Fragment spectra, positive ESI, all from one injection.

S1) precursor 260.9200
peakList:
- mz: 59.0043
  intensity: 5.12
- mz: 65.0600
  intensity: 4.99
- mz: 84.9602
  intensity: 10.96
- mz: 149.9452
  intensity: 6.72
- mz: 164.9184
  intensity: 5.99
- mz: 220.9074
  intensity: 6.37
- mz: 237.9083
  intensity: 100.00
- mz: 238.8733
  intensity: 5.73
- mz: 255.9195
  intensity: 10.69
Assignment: Likely inorganic or metal-containing ion. (p = 0.80). tR 12.5 min.

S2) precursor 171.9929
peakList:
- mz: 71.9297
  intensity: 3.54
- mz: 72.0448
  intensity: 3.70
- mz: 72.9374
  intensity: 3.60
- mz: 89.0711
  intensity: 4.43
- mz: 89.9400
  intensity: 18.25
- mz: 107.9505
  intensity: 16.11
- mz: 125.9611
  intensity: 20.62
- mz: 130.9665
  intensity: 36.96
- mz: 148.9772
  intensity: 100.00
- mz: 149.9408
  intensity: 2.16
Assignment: Likely inorganic or metal-containing ion. (p = 0.80). tR 12.5 min.

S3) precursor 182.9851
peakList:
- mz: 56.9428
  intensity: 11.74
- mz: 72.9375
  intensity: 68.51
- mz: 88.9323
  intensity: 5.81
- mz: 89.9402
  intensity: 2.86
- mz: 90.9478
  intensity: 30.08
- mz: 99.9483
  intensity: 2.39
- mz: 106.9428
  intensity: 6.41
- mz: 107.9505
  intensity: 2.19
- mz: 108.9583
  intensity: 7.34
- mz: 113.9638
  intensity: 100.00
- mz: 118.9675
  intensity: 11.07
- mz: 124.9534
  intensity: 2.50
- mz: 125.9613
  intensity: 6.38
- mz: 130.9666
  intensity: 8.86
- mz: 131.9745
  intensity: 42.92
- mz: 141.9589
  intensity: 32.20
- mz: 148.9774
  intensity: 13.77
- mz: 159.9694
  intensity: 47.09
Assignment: Likely inorganic or metal-containing ion. (p = 0.80). tR 12.4 min.

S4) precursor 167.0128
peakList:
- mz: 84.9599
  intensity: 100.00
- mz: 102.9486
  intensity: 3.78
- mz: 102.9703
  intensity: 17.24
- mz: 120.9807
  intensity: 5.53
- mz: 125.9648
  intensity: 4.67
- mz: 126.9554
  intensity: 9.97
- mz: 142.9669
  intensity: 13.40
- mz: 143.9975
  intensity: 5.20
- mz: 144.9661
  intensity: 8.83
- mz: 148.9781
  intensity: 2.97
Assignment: Likely inorganic or metal-containing ion. (p = 0.80). tR 12.4 min.

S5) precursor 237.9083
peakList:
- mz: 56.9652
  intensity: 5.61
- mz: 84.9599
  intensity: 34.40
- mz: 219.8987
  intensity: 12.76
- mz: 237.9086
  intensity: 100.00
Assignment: Likely inorganic or metal-containing ion. (p = 0.80). tR 12.5 min.

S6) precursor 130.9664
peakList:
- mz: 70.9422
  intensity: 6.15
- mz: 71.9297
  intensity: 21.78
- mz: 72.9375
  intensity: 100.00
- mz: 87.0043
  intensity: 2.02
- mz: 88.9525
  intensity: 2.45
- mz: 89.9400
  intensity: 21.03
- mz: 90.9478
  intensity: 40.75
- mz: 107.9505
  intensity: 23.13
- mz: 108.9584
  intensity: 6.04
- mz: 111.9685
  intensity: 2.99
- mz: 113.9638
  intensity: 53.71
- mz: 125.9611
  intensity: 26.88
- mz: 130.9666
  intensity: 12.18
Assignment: Likely inorganic or metal-containing ion. (p = 0.80). tR 12.5 min.

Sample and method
Source: Rattus norvegicus
Mass spectrometer: Q Exactive
Preparation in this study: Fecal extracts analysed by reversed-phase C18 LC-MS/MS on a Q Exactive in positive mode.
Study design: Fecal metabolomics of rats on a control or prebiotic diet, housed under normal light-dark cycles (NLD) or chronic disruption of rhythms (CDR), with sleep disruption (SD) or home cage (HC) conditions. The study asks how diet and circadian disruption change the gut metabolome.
This injection: setting: normal light-dark cycle; material: feces; treatment: control diet
Title: ONR Primary - Rat - fecal
MassIVE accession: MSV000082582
